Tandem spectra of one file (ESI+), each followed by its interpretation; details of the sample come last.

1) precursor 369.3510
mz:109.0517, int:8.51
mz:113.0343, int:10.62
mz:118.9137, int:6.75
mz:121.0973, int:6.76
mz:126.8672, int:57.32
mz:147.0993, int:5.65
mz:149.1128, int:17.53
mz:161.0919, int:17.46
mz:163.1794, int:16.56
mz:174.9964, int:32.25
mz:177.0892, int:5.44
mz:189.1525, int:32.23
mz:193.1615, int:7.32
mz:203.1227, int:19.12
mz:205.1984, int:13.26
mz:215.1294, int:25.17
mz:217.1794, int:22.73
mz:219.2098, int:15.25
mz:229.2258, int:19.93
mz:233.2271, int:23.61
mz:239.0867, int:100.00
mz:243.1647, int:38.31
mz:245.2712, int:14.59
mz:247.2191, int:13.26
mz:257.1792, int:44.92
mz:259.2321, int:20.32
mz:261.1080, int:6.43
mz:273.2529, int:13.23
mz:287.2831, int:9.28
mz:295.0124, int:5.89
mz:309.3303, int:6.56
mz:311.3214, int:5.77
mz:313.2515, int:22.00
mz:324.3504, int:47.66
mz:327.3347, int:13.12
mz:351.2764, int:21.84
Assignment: The ion is C27H45+. This scan alone may not settle the call. Much of the strong signal is not assigned to this ion. RT = 34.8 min

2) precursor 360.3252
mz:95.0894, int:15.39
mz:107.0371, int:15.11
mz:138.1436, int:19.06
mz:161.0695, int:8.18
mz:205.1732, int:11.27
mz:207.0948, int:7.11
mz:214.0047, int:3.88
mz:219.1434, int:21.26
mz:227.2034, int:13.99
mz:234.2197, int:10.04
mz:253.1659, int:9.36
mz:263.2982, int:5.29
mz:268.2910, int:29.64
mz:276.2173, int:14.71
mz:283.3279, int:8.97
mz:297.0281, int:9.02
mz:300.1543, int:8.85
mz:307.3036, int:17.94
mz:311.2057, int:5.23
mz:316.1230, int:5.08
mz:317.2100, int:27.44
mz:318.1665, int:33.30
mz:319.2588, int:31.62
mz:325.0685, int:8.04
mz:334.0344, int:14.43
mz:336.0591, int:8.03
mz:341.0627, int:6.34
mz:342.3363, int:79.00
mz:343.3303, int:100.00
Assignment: The ion is C24H42NO+. This scan alone may not settle the call. Much of the strong signal is not assigned to this ion. RT = 33.4 min

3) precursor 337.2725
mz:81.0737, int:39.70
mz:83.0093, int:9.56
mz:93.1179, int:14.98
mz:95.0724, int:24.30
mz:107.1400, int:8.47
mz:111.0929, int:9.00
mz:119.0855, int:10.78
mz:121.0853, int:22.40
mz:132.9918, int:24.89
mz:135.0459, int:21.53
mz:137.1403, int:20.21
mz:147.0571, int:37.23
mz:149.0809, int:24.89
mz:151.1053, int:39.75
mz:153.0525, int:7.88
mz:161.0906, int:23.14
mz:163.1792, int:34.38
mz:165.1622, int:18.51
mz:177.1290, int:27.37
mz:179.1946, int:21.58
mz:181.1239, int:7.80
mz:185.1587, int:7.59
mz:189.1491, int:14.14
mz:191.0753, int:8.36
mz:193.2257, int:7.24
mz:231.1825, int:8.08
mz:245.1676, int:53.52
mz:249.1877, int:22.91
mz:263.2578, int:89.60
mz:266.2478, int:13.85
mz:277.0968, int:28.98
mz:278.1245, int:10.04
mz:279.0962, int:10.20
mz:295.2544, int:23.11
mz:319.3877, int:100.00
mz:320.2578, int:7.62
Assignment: Ion formula probably C21H37O3+. Much of the strong signal is not assigned to this ion. RT = 34.5 min

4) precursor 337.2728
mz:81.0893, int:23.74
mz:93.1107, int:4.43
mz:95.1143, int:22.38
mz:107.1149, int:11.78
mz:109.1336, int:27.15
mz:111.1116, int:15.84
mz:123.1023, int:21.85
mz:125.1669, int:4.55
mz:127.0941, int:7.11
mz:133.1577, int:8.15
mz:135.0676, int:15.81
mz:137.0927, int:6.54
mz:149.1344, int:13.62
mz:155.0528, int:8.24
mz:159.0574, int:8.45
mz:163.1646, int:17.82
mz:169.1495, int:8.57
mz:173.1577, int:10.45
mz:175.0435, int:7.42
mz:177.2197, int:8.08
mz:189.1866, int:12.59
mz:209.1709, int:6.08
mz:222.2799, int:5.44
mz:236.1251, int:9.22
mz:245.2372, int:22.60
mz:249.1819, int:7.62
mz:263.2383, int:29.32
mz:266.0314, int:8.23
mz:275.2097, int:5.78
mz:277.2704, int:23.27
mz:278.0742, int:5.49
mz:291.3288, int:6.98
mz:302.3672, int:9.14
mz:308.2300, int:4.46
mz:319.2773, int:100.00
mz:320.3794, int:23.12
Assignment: Ion formula probably C21H37O3+. Much of the strong signal is not assigned to this ion. RT = 33.3 min

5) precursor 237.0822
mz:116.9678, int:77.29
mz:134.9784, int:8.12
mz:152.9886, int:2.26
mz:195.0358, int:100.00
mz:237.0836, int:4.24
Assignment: Reads as calcium adduct ion (CaC8H21O3S+). RT = 33.8 min

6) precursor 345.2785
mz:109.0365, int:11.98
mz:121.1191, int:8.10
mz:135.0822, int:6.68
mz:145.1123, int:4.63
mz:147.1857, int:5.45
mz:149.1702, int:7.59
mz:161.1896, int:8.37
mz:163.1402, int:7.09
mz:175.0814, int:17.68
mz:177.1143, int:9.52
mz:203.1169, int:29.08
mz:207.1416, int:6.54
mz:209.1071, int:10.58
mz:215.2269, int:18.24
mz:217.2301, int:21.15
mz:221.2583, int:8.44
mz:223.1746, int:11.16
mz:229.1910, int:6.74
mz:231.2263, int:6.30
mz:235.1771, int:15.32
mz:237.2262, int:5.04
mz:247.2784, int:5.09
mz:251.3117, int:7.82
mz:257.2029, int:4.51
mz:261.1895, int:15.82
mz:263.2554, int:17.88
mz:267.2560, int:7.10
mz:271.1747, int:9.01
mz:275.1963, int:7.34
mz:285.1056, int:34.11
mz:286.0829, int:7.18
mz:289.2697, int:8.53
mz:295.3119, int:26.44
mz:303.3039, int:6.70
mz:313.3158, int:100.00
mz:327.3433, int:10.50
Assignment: The ion is C23H37O2+. This scan alone may not settle the call. Much of the strong signal is not assigned to this ion. RT = 33.6 min

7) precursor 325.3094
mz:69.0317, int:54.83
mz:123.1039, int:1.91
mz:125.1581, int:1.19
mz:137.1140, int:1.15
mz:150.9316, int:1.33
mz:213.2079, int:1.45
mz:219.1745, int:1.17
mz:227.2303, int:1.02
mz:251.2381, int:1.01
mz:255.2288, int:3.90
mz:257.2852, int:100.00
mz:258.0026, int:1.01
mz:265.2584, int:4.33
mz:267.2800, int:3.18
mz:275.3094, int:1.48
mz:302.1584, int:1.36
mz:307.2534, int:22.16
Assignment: Ion formula probably C21H41O2+. This scan alone may not settle the call. RT = 34.0 min

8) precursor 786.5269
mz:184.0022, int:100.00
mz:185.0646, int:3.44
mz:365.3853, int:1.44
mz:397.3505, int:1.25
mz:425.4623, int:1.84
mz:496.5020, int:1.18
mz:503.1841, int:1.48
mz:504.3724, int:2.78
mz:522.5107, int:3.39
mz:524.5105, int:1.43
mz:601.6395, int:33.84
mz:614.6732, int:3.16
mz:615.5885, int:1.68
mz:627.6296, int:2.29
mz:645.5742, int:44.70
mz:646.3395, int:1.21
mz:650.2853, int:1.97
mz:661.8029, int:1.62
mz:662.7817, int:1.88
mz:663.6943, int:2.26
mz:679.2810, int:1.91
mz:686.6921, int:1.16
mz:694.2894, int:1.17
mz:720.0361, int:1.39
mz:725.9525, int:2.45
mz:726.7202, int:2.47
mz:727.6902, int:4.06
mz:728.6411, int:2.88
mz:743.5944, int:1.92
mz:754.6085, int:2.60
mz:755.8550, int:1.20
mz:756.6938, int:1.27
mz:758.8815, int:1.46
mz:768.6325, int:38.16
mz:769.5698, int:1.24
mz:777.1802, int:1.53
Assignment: Ion formula probably C42H77NO10P+. RT = 33.4 min

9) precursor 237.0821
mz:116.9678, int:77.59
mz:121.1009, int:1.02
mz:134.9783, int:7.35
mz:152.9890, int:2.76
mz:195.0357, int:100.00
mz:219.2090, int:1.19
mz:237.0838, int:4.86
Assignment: Reads as calcium adduct ion (CaC8H21O3S+). RT = 35.1 min

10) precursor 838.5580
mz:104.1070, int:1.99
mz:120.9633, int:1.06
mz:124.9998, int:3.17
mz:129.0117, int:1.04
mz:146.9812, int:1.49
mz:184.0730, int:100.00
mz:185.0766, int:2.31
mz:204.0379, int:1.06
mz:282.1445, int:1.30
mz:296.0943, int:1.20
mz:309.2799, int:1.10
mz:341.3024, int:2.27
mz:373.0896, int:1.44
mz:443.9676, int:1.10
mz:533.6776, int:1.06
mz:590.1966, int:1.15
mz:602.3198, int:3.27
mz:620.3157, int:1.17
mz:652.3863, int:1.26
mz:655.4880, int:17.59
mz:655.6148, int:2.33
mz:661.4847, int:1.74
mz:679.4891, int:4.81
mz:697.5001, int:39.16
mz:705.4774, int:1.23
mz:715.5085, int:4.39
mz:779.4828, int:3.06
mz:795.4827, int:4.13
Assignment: Ion formula probably C46H81NO10P+. RT = 34.6 min.
Peak formulas, by exact mass: 184.0730 C5H15NO4P+; 655.4880 C34H72O9P+; 715.5085 C43H72O6P+

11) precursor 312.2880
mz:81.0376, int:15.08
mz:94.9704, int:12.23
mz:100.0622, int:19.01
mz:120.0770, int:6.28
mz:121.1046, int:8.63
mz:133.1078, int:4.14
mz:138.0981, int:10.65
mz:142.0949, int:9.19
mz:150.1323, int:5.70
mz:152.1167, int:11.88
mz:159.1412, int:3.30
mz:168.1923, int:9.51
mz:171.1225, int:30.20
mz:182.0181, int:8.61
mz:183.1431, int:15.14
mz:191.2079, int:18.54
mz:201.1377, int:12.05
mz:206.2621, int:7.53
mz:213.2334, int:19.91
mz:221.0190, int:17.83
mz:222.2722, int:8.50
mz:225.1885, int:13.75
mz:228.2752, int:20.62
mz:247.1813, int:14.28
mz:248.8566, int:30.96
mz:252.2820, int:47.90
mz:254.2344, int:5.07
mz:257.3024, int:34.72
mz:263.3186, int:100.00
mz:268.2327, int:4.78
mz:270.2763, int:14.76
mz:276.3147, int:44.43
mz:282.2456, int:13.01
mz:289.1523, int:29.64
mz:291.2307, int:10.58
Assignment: Ion formula probably C19H38NO2+. Much of the strong signal is not assigned to this ion. RT = 33.4 min

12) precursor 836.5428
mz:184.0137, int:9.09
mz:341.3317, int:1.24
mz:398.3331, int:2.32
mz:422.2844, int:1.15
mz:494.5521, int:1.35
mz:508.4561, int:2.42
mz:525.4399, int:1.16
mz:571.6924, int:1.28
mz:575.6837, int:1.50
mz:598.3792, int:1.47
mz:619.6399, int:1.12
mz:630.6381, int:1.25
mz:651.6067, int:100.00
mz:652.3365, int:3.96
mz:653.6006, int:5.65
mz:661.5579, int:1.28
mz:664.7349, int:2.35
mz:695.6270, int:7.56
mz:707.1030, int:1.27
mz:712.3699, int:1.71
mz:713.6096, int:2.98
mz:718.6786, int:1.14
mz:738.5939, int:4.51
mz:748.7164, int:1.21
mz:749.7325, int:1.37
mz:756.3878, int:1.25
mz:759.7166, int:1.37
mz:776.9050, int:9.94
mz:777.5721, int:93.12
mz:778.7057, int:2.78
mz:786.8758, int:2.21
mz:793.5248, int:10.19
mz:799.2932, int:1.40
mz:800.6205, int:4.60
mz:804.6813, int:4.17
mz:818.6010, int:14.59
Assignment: [M+H]+ of C46H78NO10P; a weak lead is CCCc1oc(CCCCCCCCC(=O)OCC(COP(=O)([O-])OCC[N+](C)(C)C)OC(=O)CCCC=CCC=CCC=CCC=CCCCCCO)c(C)c1C or something close to it. Class: Glycerophospholipids. This scan alone may not settle the call. RT = 34.8 min.
Peak formulas, by exact mass: 651.6067 C45H79O2+; 793.5248 C44H76NO9P+•

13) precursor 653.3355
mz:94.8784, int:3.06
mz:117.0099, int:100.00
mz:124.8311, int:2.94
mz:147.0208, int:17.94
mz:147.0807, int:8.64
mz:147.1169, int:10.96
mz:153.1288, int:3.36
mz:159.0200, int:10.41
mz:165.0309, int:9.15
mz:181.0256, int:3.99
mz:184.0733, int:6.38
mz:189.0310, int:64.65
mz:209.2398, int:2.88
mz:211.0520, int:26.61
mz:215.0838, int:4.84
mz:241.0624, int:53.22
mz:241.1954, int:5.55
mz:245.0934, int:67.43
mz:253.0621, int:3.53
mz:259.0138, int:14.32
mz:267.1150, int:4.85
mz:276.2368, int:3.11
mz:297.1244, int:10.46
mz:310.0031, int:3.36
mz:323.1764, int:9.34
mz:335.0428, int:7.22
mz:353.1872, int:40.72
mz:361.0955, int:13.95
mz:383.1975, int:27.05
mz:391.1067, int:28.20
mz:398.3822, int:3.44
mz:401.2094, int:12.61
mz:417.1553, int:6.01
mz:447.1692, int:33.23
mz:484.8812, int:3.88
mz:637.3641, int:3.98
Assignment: Ion formula probably C34H55O8P2+. RT = 35.3 min.
Peak formulas, by exact mass: 147.0208 C5H8O3P+; 147.0807 C10H11O+; 147.1169 C11H15+; 159.0200 C6H8O3P+; 165.0309 C5H10O4P+; 189.0310 C7H10O4P+; 211.0520 C10H12O3P+; 215.0838 C10H16O3P+; 241.0624 C11H14O4P+; 241.1954 C18H25+; 245.0934 C11H18O4P+; 297.1244 C15H22O4P+; 323.1764 C18H28O3P+; 335.0428 C12H17O7P2+; 353.1872 C19H30O4P+; 361.0955 C15H23O6P2+; 383.1975 C20H32O5P+; 391.1067 C16H25O7P2+; 447.1692 C20H33O7P2+

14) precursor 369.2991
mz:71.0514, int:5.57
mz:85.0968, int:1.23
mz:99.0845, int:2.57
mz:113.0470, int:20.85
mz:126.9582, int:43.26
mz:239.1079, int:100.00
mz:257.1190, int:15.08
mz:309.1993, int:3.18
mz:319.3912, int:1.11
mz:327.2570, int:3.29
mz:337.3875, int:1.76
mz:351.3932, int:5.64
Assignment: The ion is C22H41O4+. This scan alone may not settle the call. Much of the strong signal is not assigned to this ion. RT = 33.7 min

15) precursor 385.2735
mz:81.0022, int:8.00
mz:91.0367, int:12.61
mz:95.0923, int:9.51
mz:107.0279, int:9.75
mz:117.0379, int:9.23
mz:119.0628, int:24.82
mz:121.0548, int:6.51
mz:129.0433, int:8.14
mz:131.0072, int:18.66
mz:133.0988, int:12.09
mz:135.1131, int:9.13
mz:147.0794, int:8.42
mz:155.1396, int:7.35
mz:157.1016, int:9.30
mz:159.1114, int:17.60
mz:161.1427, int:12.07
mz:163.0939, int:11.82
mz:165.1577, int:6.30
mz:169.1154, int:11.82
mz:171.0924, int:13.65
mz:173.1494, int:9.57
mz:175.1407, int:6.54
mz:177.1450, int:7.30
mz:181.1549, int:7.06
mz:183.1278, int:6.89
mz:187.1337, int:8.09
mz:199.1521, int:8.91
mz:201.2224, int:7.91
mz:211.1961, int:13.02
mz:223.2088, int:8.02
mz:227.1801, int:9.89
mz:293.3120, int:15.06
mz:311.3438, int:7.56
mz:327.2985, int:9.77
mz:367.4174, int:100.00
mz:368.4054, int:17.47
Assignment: The ion is C25H37O3+. This scan alone may not settle the call. Much of the strong signal is not assigned to this ion. RT = 34.3 min

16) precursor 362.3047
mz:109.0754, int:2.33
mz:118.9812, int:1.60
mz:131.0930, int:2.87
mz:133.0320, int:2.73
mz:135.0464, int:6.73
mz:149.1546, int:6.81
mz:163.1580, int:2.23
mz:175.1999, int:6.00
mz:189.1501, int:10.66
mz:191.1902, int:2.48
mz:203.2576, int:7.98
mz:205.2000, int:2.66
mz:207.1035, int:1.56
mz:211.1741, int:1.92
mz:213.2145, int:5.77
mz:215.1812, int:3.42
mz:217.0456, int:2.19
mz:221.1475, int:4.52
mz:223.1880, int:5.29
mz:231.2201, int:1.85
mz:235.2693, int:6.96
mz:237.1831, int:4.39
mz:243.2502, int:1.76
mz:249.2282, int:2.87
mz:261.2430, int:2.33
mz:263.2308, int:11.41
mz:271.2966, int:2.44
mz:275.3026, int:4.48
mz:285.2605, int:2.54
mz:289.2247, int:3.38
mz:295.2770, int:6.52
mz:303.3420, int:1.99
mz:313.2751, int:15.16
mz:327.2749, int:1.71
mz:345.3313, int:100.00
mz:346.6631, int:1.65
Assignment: Ion formula probably C23H40NO2+. Much of the strong signal is not assigned to this ion. RT = 33.5 min

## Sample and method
Species: Papio anubis
Mass spectrometer: LTQ Orbitrap Velos (Thermo Scientific)
Material: fetal cardiac tissue
Dataset: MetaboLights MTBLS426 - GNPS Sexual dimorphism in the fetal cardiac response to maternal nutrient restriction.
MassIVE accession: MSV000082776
